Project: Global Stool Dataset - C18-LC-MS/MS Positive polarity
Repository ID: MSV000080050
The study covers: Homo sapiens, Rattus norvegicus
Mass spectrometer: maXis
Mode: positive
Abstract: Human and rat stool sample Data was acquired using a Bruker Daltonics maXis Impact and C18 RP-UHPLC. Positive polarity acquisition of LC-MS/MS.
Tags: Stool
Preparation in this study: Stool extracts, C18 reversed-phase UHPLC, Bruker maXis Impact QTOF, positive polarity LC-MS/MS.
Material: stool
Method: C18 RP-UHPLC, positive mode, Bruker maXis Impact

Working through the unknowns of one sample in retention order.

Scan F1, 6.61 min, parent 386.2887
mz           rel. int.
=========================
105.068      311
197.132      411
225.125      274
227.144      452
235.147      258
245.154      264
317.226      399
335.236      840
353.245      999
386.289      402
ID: Unassigned.

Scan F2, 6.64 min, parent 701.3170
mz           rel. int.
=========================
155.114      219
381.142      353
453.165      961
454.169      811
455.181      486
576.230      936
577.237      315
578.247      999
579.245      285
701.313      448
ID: C38H45N4O9+; most likely C38H44N4O9 as [M+H]+. No structure assigned. (p = 0.76).
Peak formulas, by exact mass: m/z 701.313 precursor; m/z 578.247 C31H36N3O8+; m/z 577.237 C31H35N3O8+•; m/z 576.230 C31H34N3O8+; m/z 454.169 C19H26N4O9+•; m/z 381.142 C21H21N2O5+
Structure candidates for C38H44N4O9 [M+H]+, most likely first: C=CC1=C(C)C(Cc2[nH]c(C3c4[nH]c(Cc5[nH]c(C=O)c(C)c5CCOC(=O)CC)c(C)c4C(=O)C3C(=O)OC)c(CCC(=O)O)c2C)NC1=O (in silico): 13%; not listed: 87%

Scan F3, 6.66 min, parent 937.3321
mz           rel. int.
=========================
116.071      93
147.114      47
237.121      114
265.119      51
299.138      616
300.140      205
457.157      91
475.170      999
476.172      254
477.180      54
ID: [M+H]+ of C45H52N4O18; a weak lead is Bilirubin diglucuronide, C=CC1=C(C)C(=Cc2[nH]c(Cc3[nH]c(C=C4NC(=O)C(C)=C4C=C)c(C)c3CCC(=O)OC3OC(C(=O)O)C(O)C(O)C3O)c(CCC(=O)OC3OC(C(=O)O)C(O)C(O)C3O)c2C)NC1=O or something close to it. Likely class: Tetrapyrroles and derivatives. (p = 0.52).
Peak formulas, by exact mass: m/z 475.170 C23H27N2O9+; m/z 299.138 C17H19N2O3+; m/z 237.121 C12H17N2O3+
Structure candidates for C45H52N4O18 [M+H]+, most likely first: Bilirubin diglucuronide, C=CC1=C(C)C(=Cc2[nH]c(Cc3[nH]c(C=C4NC(=O)C(C)=C4C=C)c(C)c3CCC(=O)OC3OC(C(=O)O)C(O)C(O)C3O)c(CCC(=O)OC3OC(C(=O)O)C(O)C(O)C3O)c2C)NC1=O: 30%; C=CC1=C(C)C(OC(=O)C2OC(O)C(O)C(O)C2O)=NC1=Cc1[nH]c(Cc2[nH]c(C=C3N=C(OC(=O)C4OC(O)C(O)C(O)C4O)C(C=C)=C3C)c(C)c2CCC(=O)O)c(CCC(=O)O)c1C: 4%; not listed: 66%

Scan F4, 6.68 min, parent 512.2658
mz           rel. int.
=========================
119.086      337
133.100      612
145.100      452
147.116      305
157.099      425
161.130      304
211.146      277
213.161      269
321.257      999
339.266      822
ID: Ion formula probably C26H42NO7S+. Likely class: Steroids and steroid derivatives. (p = 0.67).
Peak formulas, by exact mass: m/z 339.266 C24H35O+; m/z 321.257 C24H33+; m/z 211.146 C16H19+; m/z 147.116 C11H15+; m/z 145.100 C11H13+; m/z 133.100 C10H13+; m/z 119.086 C9H11+
Structure candidates for C26H41NO7S [M+H]+, most likely first: CC(CCC(=O)NCC(=O)O)C1CCC2C3CC=C4CC(OS(=O)(=O)O)CCC4(C)C3CCC12C: 13%; not listed: 87%

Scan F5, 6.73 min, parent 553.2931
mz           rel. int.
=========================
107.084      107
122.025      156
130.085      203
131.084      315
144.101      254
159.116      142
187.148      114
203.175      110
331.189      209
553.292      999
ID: Fragments with one fitting formula: 159.116 C12H15+, 131.084 C10H11+, 107.084 C8H11+.

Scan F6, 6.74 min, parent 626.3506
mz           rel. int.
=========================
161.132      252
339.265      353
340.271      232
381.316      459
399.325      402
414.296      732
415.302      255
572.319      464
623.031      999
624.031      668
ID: Ion formula probably C32H52NO11+.

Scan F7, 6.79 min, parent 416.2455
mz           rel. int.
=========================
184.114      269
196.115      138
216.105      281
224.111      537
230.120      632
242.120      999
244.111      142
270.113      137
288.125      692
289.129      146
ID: Ion formula probably C21H38NO5S+. This scan alone may not settle the call. (p = 0.79).
Peak formulas, by exact mass: m/z 288.125 C13H22NO4S+; m/z 242.120 C12H20NO2S+; m/z 230.120 C11H20NO2S+; m/z 216.105 C10H18NO2S+; m/z 196.115 C11H18NS+; m/z 184.114 C10H18NS+

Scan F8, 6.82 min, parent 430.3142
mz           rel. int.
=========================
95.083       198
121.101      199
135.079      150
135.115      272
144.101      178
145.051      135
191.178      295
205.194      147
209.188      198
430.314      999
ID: Ion formula C23H44NO6+; adduct and structure open. This scan alone may not settle the call.

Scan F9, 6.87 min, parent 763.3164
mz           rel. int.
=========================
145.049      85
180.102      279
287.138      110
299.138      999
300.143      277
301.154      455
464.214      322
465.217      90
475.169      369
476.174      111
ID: Ion formula probably C39H47N4O12+. Likely class: Tetrapyrroles and derivatives. (p = 0.80).
Peak formulas, by exact mass: m/z 475.169 C23H27N2O9+; m/z 464.214 C26H30N3O5+; m/z 301.154 C17H21N2O3+; m/z 299.138 C17H19N2O3+; m/z 287.138 C16H19N2O3+; m/z 145.049 C6H9O4+
Structure candidates for C39H46N4O12 [M+H]+, most likely first: C=CC1=C(C)C(=Cc2[nH]c(Cc3[nH]c(C=C4NC(=O)C(C)=C4C=C)c(C)c3CCC(=O)OOC3OC(CO)C(O)C(O)C3O)c(CCC(=O)O)c2C)NC1=O: 7%; C=CC1=C(C)C(=O)NC1=Cc1[nH]c(Cc2[nH]c(C=C3NC(=O)C(C)=C3C=C)c(C)c2CCC(=O)OOC2OC(CO)C(O)C(O)C2O)c(CCC(=O)O)c1C: 6%; C=CC1=C(C)C(=Cc2[nH]c(Cc3[nH]c(C=C4NC(=O)C(C)=C4C=C)c(C)c3CCC(=O)O)c(CCC(=O)OOC3OC(CO)C(O)C(O)C3O)c2C)NC1=O: 5%; C=CC1=C(C)C(=CC2=NC(Cc3[nH]c(C=C4NC(=O)C(C)=C4C=C)c(C)c3CCC(=O)OC3OC(C(=O)O)C(O)C(O)C3O)C(CCC(=O)O)C2C)NC1=O: 4%; C=CC1=C(C)C(=Cc2[nH]c(Cc3[nH]c(C=C4NC(=O)C(C=C)=C4C)c(C)c3CCC(=O)OOC3OC(CO)C(O)C(O)C3O)c(CCC(=O)O)c2C)NC1=O: 3%; not listed: 75%

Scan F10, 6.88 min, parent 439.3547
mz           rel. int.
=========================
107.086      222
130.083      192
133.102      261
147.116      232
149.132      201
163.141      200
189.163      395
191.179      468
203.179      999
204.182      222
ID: Ion formula probably C30H47O2+. Likely class: Prenol lipids. (p = 0.57).
Peak formulas, by exact mass: m/z 203.179 C15H23+; m/z 191.179 C14H23+; m/z 189.163 C14H21+; m/z 149.132 C11H17+; m/z 147.116 C11H15+; m/z 107.086 C8H11+

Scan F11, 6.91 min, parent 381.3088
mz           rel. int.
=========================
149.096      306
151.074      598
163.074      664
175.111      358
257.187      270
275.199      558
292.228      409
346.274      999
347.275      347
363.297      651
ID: Ion formula probably C22H41N2O3+. This scan alone may not settle the call.

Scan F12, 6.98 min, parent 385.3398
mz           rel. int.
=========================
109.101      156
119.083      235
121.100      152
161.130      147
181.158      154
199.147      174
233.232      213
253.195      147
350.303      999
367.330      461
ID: Ion formula probably C22H45N2O3+. This scan alone may not settle the call. (p = 0.69).
Peak formulas, by exact mass: m/z 367.330 C22H43N2O2+ (loss of H2O); m/z 350.303 C22H40NO2+ (loss of H2O + NH3); m/z 199.147 C15H19+; m/z 181.158 C12H21O+; m/z 121.100 C9H13+; m/z 109.101 C8H13+

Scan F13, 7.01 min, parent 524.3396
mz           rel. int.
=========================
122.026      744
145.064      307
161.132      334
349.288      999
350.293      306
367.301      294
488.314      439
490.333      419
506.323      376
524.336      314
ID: Ion formula probably C29H50NO5S+.

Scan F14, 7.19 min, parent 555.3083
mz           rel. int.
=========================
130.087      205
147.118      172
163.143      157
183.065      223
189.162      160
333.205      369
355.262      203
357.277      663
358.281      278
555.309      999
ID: Ion formula probably C28H47N2O7S+. (p = 0.53).
Peak formulas, by exact mass: m/z 555.309 precursor; m/z 357.277 C24H37O2+; m/z 355.262 C24H35O2+; m/z 333.205 C20H29O4+; m/z 189.162 C14H21+; m/z 183.065 C9H11O4+; m/z 163.143 C7H19N2O2+

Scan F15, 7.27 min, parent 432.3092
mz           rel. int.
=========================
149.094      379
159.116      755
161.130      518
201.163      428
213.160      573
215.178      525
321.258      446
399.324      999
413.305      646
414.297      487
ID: Ion formula C26H42NO4+; adduct and structure open.

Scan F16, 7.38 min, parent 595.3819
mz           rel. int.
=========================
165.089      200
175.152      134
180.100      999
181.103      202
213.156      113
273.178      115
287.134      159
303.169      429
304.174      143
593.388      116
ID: Ion formula probably C33H55O9+. This scan alone may not settle the call.

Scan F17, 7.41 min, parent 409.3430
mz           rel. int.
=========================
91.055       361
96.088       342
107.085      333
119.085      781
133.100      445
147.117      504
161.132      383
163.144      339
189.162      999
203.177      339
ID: Fragments with one fitting formula: 161.132 C12H17+, 147.117 C11H15+, 133.100 C10H13+, 119.085 C9H11+, 107.085 C8H11+.

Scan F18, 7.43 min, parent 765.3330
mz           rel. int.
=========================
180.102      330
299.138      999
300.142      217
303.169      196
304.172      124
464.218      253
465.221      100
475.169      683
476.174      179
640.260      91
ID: C39H49N4O12+; most likely C39H48N4O12 as [M+H]+. No structure assigned. Likely class: Tetrapyrroles and derivatives. (p = 0.73).
Peak formulas, by exact mass: m/z 475.169 C23H27N2O9+; m/z 303.169 C17H23N2O3+; m/z 299.138 C17H19N2O3+; m/z 180.102 C10H14NO2+

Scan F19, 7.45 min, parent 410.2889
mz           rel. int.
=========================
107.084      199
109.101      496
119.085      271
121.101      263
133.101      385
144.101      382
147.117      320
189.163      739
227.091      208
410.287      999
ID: Ion formula probably C23H40NO5+. (p = 0.85).
Peak formulas, by exact mass: m/z 410.287 precursor; m/z 227.091 C11H15O5+; m/z 189.163 C14H21+; m/z 147.117 C11H15+; m/z 133.101 C10H13+; m/z 121.101 C9H13+; m/z 119.085 C9H11+; m/z 109.101 C8H13+

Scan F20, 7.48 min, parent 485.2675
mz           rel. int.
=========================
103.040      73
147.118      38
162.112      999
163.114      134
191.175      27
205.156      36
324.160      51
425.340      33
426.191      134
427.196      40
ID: Candidate ion formulas, none certain: C24H41N2O6S+ 0.12.

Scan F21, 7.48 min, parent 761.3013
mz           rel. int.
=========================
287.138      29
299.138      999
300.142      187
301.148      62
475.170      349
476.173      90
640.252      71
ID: [M+H]+ of C39H44N4O12; a weak lead is Bilirubin glucuronide, C=CC1=C(C)C(=Cc2[nH]c(Cc3[nH]c(C=C4NC(=O)C(C)=C4C=C)c(C)c3CCC(=O)O)c(CCC(=O)OC3OC(C(=O)O)C(O)C(O)C3O)c2C)NC1=O or something close to it. Likely class: Tetrapyrroles and derivatives. (p = 0.52).
Peak formulas, by exact mass: m/z 640.252 C37H38NO9+; m/z 475.170 C23H27N2O9+; m/z 299.138 C17H19N2O3+
Structure candidates for C39H44N4O12 [M+H]+, most likely first: Bilirubin glucuronide, C=CC1=C(C)C(=Cc2[nH]c(Cc3[nH]c(C=C4NC(=O)C(C)=C4C=C)c(C)c3CCC(=O)O)c(CCC(=O)OC3OC(C(=O)O)C(O)C(O)C3O)c2C)NC1=O: 23%; mono(glucosyluronic acid)bilirubin, C=CC1=C(C)C(=Cc2[nH]c(Cc3[nH]c(C=C4NC(=O)C(C)=C4C=C)c(C)c3CCC(=O)OC3OC(C(=O)O)C(O)C(O)C3O)c(CCC(=O)O)c2C)NC1=O: 21%; C=CC1=C(C)C(=Cc2[nH]c(Cc3[nH]c(C=C4NC(=O)C(C)=C4C=C)c(C)c3CCC(=O)O)c(CCC(=O)OC3C(O)C(O)OC(C(=O)O)C3O)c2C)NC1=O: 3%; C=CC1=C(C)C(=Cc2[nH]c(Cc3[nH]c(C=C4NC(=O)C(C)=C4C=C)c(C)c3CCC(=O)O)c(CCC(=O)OC3C(O)OC(C(=O)O)C(O)C3O)c2C)NC1=O: 3%; not listed: 50%

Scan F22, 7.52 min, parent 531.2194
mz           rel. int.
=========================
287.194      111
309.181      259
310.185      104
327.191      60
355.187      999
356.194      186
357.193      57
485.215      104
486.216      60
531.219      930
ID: C26H36NaO10+; most likely C26H36O10 as [M+Na]+. No structure assigned. (p = 0.85).
Peak formulas, by exact mass: m/z 531.219 precursor; m/z 485.215 C25H34NaO8+ (loss of CH2O2); m/z 356.194 C20H29NaO4+•; m/z 355.187 C20H28NaO4+; m/z 327.191 C19H28NaO3+; m/z 309.181 C19H26NaO2+

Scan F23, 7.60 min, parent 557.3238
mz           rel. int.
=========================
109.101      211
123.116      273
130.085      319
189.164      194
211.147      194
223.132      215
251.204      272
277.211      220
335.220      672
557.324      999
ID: Fragments with one fitting formula: 123.116 C9H15+, 109.101 C8H13+.

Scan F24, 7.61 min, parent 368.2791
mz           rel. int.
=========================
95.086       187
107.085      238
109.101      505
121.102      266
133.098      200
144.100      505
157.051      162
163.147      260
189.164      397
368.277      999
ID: Ion formula probably C21H38NO4+.

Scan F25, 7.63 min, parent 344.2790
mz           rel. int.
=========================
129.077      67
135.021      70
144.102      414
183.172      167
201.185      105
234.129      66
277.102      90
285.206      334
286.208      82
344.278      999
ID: Ion formula C19H38NO4+; adduct and structure open.

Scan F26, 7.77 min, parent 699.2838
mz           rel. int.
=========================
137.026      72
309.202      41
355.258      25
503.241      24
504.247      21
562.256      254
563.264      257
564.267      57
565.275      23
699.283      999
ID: Candidate ion formulas, none certain: C27H48N4O15P+ 0.10.

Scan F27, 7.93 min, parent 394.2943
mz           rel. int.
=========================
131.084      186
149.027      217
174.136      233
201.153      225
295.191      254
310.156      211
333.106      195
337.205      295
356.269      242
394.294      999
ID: Ion formula probably C23H40NO4+. Some main peaks are unassigned, so the spectrum may be mixed.

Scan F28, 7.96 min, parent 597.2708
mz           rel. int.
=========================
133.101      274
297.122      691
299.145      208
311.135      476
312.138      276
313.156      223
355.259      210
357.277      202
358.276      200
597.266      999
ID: C34H37N4O6+; most likely C34H36N4O6 as [M+H]+. No structure assigned. Likely class: Tetrapyrroles and derivatives. This scan alone may not settle the call. (p = 0.80).
Peak formulas, by exact mass: m/z 597.266 precursor; m/z 312.138 C22H18NO+; m/z 299.145 C13H21N3O5+•; m/z 297.122 C17H17N2O3+; m/z 133.101 C10H13+

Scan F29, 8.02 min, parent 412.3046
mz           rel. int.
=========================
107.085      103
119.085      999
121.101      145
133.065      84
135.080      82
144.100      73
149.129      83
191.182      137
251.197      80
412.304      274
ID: Ion formula probably C23H42NO5+. (p = 0.78).
Peak formulas, by exact mass: m/z 412.304 precursor; m/z 135.080 C9H11O+; m/z 121.101 C9H13+; m/z 119.085 C9H11+; m/z 107.085 C8H11+

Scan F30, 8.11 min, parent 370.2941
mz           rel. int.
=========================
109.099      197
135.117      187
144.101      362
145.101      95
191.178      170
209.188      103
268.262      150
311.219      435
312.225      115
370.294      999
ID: Ion formula C21H40NO4+; adduct and structure open.

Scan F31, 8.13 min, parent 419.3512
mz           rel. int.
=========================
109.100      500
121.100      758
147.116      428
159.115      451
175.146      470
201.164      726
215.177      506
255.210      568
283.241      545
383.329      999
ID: Ion formula C27H47O3+; adduct and structure open.

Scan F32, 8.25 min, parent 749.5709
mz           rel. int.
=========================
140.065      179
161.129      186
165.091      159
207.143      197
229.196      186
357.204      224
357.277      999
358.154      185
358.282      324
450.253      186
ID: Ion formula probably C48H77O6+. This scan alone may not settle the call. Some main peaks are unassigned, so the spectrum may be mixed.

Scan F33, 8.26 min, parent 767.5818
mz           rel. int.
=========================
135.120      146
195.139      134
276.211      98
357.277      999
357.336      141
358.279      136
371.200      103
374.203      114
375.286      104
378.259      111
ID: C48H79O7+; most likely C48H78O7 as [M+H]+. No structure assigned. Likely class: Steroids and steroid derivatives. (p = 0.74).
Peak formulas, by exact mass: m/z 375.286 C24H39O3+; m/z 374.203 C29H26+•; m/z 371.200 C26H27O2+; m/z 357.336 C22H45O3+; m/z 357.277 C24H37O2+
Structure candidates for C48H78O7 [M+H]+, most likely first: CC(CCC(=O)OC1CCC2(C)C(C1)CC(O)C1C2CCC2(C)C(C(C)CCC(=O)O)CCC12)C1CCC2C3C(O)CC4CC(O)CCC4(C)C3CCC12C: 14%; not listed: 86%

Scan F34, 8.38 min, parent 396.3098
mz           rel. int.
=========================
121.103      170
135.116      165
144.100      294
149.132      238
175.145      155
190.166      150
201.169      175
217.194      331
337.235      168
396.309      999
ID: Ion formula probably C23H42NO4+.
